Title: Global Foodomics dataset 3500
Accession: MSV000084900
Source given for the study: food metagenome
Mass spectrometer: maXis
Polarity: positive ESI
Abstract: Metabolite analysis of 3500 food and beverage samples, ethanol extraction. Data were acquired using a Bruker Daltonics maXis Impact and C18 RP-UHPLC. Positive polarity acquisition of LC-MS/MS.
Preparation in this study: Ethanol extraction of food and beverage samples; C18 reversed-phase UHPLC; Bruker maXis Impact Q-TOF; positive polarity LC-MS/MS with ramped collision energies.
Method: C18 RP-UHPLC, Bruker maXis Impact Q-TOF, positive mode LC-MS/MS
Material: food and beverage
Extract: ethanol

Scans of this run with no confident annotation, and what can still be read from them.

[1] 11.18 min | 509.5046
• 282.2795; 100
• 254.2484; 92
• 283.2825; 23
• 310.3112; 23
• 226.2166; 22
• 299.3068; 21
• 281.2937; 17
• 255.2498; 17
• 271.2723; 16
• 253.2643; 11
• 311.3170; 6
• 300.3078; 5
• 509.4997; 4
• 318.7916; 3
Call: Best ion formula, uncertain: C32H65N2O2+. A better scan would help confirm this.

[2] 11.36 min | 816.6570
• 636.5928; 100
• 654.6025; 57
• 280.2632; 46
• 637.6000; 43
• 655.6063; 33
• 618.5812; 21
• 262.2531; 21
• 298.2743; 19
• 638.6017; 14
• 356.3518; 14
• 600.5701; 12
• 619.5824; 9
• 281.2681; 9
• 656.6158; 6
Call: Tentatively the lipid HexCer 40:1;O4 (C46H89NO10, [M+H]+).
Assigned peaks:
- 656.6158: C40H82NO5+
- 654.6025: C40H80NO5+
- 636.5928: C40H78NO4+
- 618.5812: C40H76NO3+
- 356.3518: C22H46NO2+
- 298.2743: C18H36NO2+
- 280.2632: C18H34NO+
- 262.2531: C18H32N+

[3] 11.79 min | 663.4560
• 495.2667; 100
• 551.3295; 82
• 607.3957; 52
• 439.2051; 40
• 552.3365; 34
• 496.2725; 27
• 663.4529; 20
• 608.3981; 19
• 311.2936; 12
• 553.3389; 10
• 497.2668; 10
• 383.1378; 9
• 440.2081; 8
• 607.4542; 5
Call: Likely Tris(2,4-di-tert-butylphenyl)phosphate, CC(C)(C)c1ccc(OP(=O)(Oc2ccc(C(C)(C)C)cc2C(C)(C)C)Oc2ccc(C(C)(C)C)cc2C(C)(C)C)c(C(C)(C)C)c1 (C42H63O4P, [M+H]+).

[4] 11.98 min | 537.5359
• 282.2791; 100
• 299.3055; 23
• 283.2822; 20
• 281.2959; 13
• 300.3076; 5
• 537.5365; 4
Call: [M+H]+ of C34H68N2O2; a weak lead is N-[2-(hexadecanoylamino)ethyl]hexadecanamide, CCCCCCCCCCCCCCCC(=O)NCCNC(=O)CCCCCCCCCCCCCCC or something close to it. Likely class: Fatty Acyls. A better scan would help confirm this.
Assigned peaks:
- 537.5365: C34H69N2O2+ precursor
- 299.3055: C18H39N2O+
- 282.2791: C18H36NO+
Ranked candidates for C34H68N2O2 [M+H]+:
- N-[2-(hexadecanoylamino)ethyl]hexadecanamide, CCCCCCCCCCCCCCCC(=O)NCCNC(=O)CCCCCCCCCCCCCCC (66%)
- other (34%)

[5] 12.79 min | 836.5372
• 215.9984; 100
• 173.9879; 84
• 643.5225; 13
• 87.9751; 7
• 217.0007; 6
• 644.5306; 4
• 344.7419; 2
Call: Best ion formula, uncertain: C44H80NNaO10P+. Another ion of the same compound would help confirm this.
Assigned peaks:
- 643.5225: C39H72NaO5+

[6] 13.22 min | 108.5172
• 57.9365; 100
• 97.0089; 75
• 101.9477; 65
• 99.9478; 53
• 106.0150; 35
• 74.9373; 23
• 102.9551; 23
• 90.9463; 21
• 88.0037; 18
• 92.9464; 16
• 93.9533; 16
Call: Likely inorganic or metal-containing ion. A better scan would help confirm this.

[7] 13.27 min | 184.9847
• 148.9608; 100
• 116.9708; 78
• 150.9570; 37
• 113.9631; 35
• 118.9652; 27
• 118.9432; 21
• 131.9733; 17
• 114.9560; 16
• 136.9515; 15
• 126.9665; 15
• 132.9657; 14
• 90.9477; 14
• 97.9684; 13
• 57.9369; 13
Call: Likely inorganic or metal-containing ion.

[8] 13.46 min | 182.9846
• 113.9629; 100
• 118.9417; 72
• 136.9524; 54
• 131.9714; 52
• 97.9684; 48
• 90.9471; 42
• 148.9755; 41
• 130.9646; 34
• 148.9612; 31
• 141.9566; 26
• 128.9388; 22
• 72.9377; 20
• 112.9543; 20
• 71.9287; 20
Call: Likely inorganic or metal-containing ion.
